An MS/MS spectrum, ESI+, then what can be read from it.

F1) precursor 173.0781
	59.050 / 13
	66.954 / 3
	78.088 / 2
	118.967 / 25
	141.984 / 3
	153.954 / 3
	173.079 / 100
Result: Reads as inorganic or metal-containing ion. This scan alone may not settle the call. Estimated probability 0.78. Observed at 10.0 min.

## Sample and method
Species: Mus musculus
Mass spectrometer: Q Exactive
Preparation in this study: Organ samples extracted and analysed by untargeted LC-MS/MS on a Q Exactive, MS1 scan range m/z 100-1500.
Sex: female
Material: brain
Data set: ABX 3D Mouse Plates 22-28
Accession: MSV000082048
